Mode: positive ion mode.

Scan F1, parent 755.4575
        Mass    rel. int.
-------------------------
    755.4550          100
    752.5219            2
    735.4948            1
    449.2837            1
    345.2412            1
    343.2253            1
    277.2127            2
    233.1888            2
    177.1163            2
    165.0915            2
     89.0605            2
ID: Likely formula C38H68O13 ([M+Na]+, ion C38H68NaO13+). Another ion of the same compound would help confirm this. Estimated probability 0.84. Eluted at 427 s.
Annotated peaks: 755.4550 precursor; 345.2412 C20H34NaO3+; 343.2253 C20H32NaO3+; 233.1888 C14H26NaO+; 165.0915 C10H13O2+; 89.0605 C4H9O2+

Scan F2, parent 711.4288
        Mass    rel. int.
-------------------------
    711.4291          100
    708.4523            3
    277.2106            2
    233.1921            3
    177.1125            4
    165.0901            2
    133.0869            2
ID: The ion is C36H64NaO12+. Another ion of the same compound would help confirm this. Eluted at 429 s.

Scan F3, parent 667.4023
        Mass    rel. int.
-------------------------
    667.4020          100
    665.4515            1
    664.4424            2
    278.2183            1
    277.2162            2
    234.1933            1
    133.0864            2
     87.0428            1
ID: The ion is C34H60NaO11+. Another ion of the same compound would help confirm this. Eluted at 430 s.

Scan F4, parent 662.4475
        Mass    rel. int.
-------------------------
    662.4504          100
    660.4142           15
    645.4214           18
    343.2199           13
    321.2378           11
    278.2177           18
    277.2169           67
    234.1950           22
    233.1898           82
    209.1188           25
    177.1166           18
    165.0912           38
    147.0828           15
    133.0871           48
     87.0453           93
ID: Likely formula C34H60O11 ([M+NH4]+, ion C34H64NO11+). This scan alone may not settle the call. Estimated probability 0.91. Eluted at 430 s.
Candidates for C34H60O11 [M+NH4]+, with the chance of each: 44% CCCCCCCCc1ccc(OCCOCCOCCOCCOCCOCCOCCOCCOCCOC(C)=O)cc1; 5% CC(=O)OCCOCCOCCOCCOCCOCCOCCOCCOCCOc1ccc(C(C)(C)CC(C)(C)C)cc1 (in silico); 51% none of these
Annotated peaks: 662.4504 precursor; 645.4214 C34H61O11+ loss of NH3; 277.2169 C18H29O2+; 233.1898 C16H25O+; 209.1188 C12H17O3+; 165.0912 C10H13O2+; 133.0871 C6H13O3+

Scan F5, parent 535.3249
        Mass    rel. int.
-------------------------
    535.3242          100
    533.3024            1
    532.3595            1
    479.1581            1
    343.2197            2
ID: Ion formula probably C28H48NaO8+. This scan alone may not settle the call. Eluted at 434 s.

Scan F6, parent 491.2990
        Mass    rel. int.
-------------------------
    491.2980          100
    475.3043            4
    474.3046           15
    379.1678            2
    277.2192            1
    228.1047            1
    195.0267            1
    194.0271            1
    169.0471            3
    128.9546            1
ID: Ion formula probably C26H44NaO7+. This scan alone may not settle the call. Eluted at 436 s.

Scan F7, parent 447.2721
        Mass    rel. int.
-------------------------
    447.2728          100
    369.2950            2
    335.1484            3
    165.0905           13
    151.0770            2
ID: Ion formula probably C24H40NaO6+. This scan alone may not settle the call. Eluted at 438 s.

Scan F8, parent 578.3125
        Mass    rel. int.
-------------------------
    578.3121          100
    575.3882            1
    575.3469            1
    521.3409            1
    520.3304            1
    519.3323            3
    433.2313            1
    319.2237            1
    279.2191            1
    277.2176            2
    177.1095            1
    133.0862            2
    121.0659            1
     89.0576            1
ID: Ion formula probably C29H49NNaO7S+. Another ion of the same compound would help confirm this. Estimated probability 0.72. Eluted at 443 s.
Annotated peaks: 578.3121 precursor; 520.3304 C29H46NO7+ loss of H3NaS; 519.3323 C28H48NaO7+ loss of CHNS; 277.2176 C18H29O2+; 121.0659 C8H9O+

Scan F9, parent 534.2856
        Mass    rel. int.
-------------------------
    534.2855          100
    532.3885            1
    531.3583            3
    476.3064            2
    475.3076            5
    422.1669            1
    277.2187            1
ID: Ion formula probably C27H45NNaO6S+. This scan alone may not settle the call. Eluted at 445 s.

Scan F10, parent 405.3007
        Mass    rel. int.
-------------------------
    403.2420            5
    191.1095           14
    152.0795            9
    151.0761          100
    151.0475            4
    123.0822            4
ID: [M+H]+ of C25H40O4; a weak lead is 11'-Carboxy-gamma-chromanol, Cc1c(O)cc2c(c1C)OC(C)(CCCC(C)CCCC(C)CCC(=O)O)CC2 or something close to it. This scan alone may not settle the call. Estimated probability 0.62. Eluted at 448 s.
Candidates for C25H40O4 [M+H]+, with the chance of each: 62% 11'-Carboxy-gamma-chromanol, Cc1c(O)cc2c(c1C)OC(C)(CCCC(C)CCCC(C)CCC(=O)O)CC2; 38% none of these
Annotated peaks: 151.0761 C9H11O2+

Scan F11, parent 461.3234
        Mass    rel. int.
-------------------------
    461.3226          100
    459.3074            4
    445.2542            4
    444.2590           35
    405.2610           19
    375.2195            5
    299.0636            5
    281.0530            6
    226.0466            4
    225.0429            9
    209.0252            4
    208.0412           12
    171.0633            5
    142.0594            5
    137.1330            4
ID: Losses from the precursor: C4H8 to 405.2610. Small ions: 137.1330 C10H17+. Eluted at 458 s.

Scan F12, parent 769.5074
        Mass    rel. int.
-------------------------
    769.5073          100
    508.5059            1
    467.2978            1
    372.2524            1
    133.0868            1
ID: Likely formula C40H74O12 ([M+Na]+, ion C40H74NaO12+). Class: Benzene and substituted derivatives. Another ion of the same compound would help confirm this. Estimated probability 0.85. Eluted at 461 s.
Annotated peaks: 769.5073 precursor; 467.2978 C24H44NaO7+; 133.0868 C6H13O3+

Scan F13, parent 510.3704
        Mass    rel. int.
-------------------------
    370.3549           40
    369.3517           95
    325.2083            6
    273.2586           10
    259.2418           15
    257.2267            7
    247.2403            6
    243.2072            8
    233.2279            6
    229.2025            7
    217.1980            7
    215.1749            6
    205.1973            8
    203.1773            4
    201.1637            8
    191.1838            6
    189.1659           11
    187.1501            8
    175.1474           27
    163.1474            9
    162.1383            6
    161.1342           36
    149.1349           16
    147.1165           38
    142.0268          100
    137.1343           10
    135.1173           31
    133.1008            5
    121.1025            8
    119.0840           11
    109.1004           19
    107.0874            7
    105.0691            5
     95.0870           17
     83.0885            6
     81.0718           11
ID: Ion formula probably C29H53NO4P+. Class: Steroids and steroid derivatives. This scan alone may not settle the call. Estimated probability 0.72. Eluted at 474 s.
Candidates for C29H52NO4P [M+H]+, with the chance of each: 14% CC(C)CCCC(C)C1CCC2C3CC=C4CC(OP(=O)(O)OCCN)CCC4(C)C3CCC12C; 86% none of these
Annotated peaks: 369.3517 C27H45+; 273.2586 C20H33+; 259.2418 C19H31+; 257.2267 C19H29+; 233.2279 C17H29+; 201.1637 C15H21+; 147.1165 C11H15+; 142.0268 C2H9NO4P+; 135.1173 C10H15+; 133.1008 C10H13+; 121.1025 C9H13+

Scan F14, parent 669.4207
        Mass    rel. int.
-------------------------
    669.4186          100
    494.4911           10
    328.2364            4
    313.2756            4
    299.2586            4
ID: Ion formula probably C34H62NaO11+. Another ion of the same compound would help confirm this. Eluted at 507 s.

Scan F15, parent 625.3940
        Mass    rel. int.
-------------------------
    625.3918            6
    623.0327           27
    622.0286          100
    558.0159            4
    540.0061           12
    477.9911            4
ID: Ion formula probably C32H58NaO10+. Another ion of the same compound would help confirm this. Some main peaks are unassigned, so the spectrum may be mixed. Eluted at 507 s.

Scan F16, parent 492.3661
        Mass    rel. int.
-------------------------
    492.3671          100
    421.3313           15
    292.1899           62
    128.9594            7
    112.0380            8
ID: Likely formula C27H51NO5 ([M+Na]+, ion C27H51NNaO5+). Class: Carboxylic acids and derivatives. This scan alone may not settle the call. Estimated probability 0.73. Eluted at 514 s.
Annotated peaks: 492.3671 precursor; 292.1899 C15H27NNaO3+; 112.0380 C3H7NNaO2+

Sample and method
Organism or sample type: Homo sapiens
Mass spectrometer: maXis
Study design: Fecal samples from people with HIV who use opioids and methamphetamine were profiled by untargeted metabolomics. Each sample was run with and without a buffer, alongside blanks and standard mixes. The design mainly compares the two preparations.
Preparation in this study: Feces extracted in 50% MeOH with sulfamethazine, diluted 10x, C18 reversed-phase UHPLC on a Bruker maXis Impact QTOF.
Run details: clinical group: HIV infection with opioid and methamphetamine addiction; extract: 50% methanol; treatment: with buffer; material: feces; method: C18 RP-UHPLC, Bruker maXis Impact
Title: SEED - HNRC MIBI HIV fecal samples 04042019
